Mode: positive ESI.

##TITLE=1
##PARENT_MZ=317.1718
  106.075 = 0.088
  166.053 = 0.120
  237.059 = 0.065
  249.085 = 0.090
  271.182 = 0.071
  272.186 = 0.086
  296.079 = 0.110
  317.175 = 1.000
Ion formula probably C17H26NaO4+. Another ion of the same compound would help confirm this. Retention 5.1 min.

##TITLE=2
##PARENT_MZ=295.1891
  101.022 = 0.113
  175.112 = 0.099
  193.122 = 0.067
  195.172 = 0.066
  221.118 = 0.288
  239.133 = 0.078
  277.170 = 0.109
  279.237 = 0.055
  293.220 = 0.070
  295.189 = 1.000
C17H27O4+; most likely C17H26O4 as [M+H]+. No structure assigned. Retention 5.1 min.

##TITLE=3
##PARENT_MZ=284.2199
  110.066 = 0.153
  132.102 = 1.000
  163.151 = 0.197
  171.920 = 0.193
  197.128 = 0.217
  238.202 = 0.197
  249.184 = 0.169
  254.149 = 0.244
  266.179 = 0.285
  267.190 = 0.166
Ion formula probably C16H30NO3+. A better scan would help confirm this. Much of the strong signal is not assigned to this ion. Retention 5.3 min.

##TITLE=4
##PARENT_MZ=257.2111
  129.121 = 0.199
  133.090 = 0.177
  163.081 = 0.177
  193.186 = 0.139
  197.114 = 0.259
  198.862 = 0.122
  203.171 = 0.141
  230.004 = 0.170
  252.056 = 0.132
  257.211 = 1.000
Ion formula probably C15H29O3+. A better scan would help confirm this. Much of the strong signal is not assigned to this ion. Retention 5.5 min.

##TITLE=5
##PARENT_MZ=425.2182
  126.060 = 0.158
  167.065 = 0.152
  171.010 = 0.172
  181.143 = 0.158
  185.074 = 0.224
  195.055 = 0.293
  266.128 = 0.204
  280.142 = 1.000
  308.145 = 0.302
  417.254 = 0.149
Ion formula probably C23H29N4O4+. Retention 5.4 min.
Peak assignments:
- 266.128 C16H16N3O+
- 195.055 C12H7N2O+
- 181.143 C9H17N4+

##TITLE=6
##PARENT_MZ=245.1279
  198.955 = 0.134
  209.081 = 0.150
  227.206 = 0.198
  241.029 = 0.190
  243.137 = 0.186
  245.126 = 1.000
Ion formula probably C14H17N2O2+. Retention 5.5 min.

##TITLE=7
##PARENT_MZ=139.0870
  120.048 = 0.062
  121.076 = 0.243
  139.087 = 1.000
C7H11N2O+; most likely C7H10N2O as [M+H]+. No structure assigned. Retention 5.4 min.
Peak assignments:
- 139.087 precursor
- 121.076 C7H9N2+

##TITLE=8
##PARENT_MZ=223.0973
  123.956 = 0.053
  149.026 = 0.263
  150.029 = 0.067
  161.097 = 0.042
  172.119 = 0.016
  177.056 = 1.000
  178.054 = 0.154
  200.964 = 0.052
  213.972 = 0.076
[M+H]+ of C12H14O4, probably Diethyl phthalate, CCOC(=O)c1ccccc1C(=O)OCC. A better scan would help confirm this. Retention 4.7 min.
Peak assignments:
- 177.056 C10H9O3+
- 161.097 C11H13O+
Ranked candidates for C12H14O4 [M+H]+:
- 0.75 Diethyl phthalate, CCOC(=O)c1ccccc1C(=O)OCC
- 0.06 3,3-diethoxy-2-benzofuran-1-one, CCOC1(OCC)OC(=O)c2ccccc21
- 0.19 other

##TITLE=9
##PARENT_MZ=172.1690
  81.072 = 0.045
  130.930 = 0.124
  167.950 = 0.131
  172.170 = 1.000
Ion formula probably C10H22NO+. Retention 4.8 min.

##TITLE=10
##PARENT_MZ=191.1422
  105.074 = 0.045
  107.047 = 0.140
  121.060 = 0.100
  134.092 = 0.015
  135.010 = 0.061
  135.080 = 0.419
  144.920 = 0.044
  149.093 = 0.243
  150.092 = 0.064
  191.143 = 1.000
Composition C13H19O+; not identified further. A better scan would help confirm this. Retention 5.0 min.

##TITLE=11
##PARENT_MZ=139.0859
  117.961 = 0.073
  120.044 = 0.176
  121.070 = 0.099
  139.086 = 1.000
Ion formula probably C7H11N2O+. Retention 5.5 min.

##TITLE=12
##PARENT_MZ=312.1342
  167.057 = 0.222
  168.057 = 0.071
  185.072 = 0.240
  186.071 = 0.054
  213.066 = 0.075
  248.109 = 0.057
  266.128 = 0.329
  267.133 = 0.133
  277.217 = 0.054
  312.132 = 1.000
C17H18N3O3+; most likely C17H17N3O3 as [M+H]+. No structure assigned. Retention 5.0 min.
Peak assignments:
- 312.132 precursor
- 266.128 C16H16N3O+
- 213.066 C12H9N2O2+
- 185.072 C11H9N2O+
Ranked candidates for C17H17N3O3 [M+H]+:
- 0.09 CC(C)C(NC(=O)c1nccc2c1[nH]c1ccccc12)C(=O)O (in silico)
- 0.05 CC(C)C(NC(=O)c1cc2c(cn1)[nH]c1ccccc12)C(=O)O
- 0.86 other

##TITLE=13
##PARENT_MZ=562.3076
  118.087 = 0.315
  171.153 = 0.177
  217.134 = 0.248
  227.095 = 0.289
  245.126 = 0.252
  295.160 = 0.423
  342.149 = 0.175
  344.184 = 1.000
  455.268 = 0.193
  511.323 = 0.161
Fragments with one fitting formula: 118.087 C5H12NO2+. Formula: undetermined. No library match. Retention 4.7 min.

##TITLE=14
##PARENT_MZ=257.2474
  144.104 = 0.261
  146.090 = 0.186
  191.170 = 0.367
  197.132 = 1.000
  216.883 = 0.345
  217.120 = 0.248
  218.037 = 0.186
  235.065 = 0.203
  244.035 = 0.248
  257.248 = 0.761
Ion formula probably C16H33O2+. A better scan would help confirm this. Much of the strong signal is not assigned to this ion. Retention 4.6 min.

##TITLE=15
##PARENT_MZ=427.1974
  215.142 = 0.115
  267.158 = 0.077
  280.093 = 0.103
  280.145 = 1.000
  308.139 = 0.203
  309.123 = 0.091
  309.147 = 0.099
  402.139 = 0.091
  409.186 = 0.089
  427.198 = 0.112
Ion formula probably C22H27N4O5+. Retention 4.7 min.
Peak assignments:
- 427.198 precursor
- 409.186 C22H25N4O4+
- 309.123 C18H17N2O3+
- 308.139 C18H18N3O2+
- 280.145 C17H18N3O+
- 280.093 C12H14N3O5+
- 215.142 C15H19O+

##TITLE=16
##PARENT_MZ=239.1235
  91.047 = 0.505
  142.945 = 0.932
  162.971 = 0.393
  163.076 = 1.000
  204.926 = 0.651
Composition C11H20NaO4+; not identified further. Another ion of the same compound would help confirm this. Retention 4.9 min.

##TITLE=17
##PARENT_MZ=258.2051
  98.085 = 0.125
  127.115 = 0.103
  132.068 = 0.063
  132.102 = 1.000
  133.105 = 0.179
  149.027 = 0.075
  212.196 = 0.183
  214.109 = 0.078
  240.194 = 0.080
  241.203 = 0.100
C14H28NO3+; most likely C14H27NO3 as [M+H]+. No structure assigned. A better scan would help confirm this. Retention 5.0 min.
Peak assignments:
- 240.194 C14H26NO2+
- 132.102 C6H14NO2+

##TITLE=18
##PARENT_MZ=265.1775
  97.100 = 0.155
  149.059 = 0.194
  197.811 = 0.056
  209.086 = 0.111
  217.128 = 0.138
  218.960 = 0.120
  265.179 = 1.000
Ion formula probably C14H26NaO3+. Another ion of the same compound would help confirm this. Retention 5.2 min.

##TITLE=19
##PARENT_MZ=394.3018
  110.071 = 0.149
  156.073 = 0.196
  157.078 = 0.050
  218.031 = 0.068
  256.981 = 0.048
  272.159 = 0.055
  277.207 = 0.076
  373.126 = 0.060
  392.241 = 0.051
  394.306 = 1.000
Ion formula probably C22H40N3O3+. A better scan would help confirm this. Retention 5.6 min.

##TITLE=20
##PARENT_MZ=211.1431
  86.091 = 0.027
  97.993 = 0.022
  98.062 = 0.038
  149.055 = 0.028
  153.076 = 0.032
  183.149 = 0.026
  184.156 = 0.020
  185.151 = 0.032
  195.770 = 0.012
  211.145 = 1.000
Ion formula probably C11H19N2O2+. A better scan would help confirm this. Retention 5.3 min.

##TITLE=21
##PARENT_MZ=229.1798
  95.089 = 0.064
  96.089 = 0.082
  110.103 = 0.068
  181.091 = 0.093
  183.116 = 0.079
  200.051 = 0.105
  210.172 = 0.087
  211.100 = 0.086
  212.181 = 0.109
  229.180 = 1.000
Ion formula probably C13H25O3+. A better scan would help confirm this. Retention 4.8 min.

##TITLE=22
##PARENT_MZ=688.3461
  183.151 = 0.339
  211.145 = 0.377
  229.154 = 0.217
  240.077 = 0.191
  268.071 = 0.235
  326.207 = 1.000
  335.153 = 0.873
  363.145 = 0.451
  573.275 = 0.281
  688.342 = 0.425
Ion formula probably C36H46N7O7+. Retention 4.7 min.
Peak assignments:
- 688.342 precursor
- 268.071 C14H10N3O3+
- 240.077 C13H10N3O2+
- 229.154 C11H21N2O3+
- 211.145 C11H19N2O2+
- 183.151 C10H19N2O+

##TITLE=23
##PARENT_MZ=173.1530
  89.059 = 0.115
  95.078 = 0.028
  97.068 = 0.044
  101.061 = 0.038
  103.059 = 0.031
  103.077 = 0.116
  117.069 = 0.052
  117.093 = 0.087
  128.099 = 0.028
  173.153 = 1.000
C10H21O2+; most likely C10H20O2 as [M+H]+. No structure assigned. Retention 5.5 min.

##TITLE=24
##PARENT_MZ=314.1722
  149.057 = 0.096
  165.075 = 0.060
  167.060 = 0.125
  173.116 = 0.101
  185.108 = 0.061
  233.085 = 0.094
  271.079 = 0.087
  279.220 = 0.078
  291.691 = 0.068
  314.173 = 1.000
Composition C17H25NNaO3+; not identified further. Another ion of the same compound would help confirm this. Retention 5.1 min.

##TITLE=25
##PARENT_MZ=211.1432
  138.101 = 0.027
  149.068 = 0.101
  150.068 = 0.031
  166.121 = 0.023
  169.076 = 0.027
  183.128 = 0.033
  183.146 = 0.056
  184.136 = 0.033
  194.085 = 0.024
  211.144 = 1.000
Composition C11H19N2O2+; not identified further. A better scan would help confirm this. Retention 4.8 min.

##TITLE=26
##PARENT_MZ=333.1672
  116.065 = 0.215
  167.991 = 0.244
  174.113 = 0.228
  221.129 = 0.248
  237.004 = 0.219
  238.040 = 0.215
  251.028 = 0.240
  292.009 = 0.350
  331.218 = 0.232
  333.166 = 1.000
Ion formula probably C17H26NaO5+. Another ion of the same compound would help confirm this. Much of the strong signal is not assigned to this ion. Retention 4.9 min.

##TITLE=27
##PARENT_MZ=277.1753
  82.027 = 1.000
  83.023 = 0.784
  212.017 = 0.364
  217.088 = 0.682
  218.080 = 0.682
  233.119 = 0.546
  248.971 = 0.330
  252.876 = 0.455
Ion formula probably C15H26NaO3+. Another ion of the same compound would help confirm this. Retention 5.2 min.

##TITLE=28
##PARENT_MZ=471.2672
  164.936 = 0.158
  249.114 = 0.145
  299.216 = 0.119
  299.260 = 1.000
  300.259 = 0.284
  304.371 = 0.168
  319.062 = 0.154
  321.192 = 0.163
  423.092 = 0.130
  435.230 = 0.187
Tentatively the lipid LPG 15:0 (C21H43O9P, [M+H]+). A better scan would help confirm this. Retention 5.6 min.
Peak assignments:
- 299.260 C18H35O3+
- 249.114 C14H17O4+

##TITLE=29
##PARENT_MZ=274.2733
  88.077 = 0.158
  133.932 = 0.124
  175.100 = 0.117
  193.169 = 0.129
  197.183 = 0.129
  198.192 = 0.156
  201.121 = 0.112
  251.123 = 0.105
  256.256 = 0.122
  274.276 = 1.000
Ion formula probably C16H36NO2+. Retention 4.7 min.

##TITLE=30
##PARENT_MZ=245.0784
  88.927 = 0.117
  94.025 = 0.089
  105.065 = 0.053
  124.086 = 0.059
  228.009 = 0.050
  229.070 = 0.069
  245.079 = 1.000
Composition C12H14NaO4+; not identified further. Another ion of the same compound would help confirm this. Retention 4.7 min.

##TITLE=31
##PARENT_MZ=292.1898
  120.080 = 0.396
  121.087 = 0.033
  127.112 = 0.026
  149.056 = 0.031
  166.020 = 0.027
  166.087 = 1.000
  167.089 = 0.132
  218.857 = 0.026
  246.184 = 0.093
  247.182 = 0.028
Tentatively Phe-C8:0, CCCCCCCC(=O)NC(Cc1ccccc1)C(=O)O (C17H25NO3, [M+H]+). Retention 5.0 min.
Peak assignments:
- 246.184 C16H24NO+
- 166.087 C9H12NO2+
- 120.080 C8H10N+
Ranked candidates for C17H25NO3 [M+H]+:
- 0.54 Phe-C8:0, CCCCCCCC(=O)NC(Cc1ccccc1)C(=O)O
- 0.46 other

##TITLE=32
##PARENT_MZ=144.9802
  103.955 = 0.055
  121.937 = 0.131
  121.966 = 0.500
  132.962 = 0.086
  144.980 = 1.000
Likely inorganic or metal-containing ion. A better scan would help confirm this. Retention 5.6 min.

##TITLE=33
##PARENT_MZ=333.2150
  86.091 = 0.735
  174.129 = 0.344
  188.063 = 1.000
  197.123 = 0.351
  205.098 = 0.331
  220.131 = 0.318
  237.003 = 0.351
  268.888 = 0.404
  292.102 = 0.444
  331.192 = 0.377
Composition C19H29N2O3+; not identified further. A better scan would help confirm this. Much of the strong signal is not assigned to this ion. Retention 4.9 min.

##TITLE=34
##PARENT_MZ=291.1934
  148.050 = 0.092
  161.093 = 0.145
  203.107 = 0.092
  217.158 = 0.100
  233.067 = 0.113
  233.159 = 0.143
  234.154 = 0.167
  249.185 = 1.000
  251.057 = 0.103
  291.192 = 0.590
Composition C18H27O3+; not identified further. A better scan would help confirm this. Retention 5.7 min.
Peak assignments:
- 291.192 precursor
- 249.185 C16H25O2+
- 217.158 C15H21O+
- 203.107 C13H15O2+

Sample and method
Sample origin: Staphylococcus epidermidis
MS platform: maXis
Extract: methanol
Medium: Tryptic Soy Broth
Setting: healthy human skin isolate
Material: bacterial culture supernatant extract
Data set: Staphylococcus healthy skin isolates
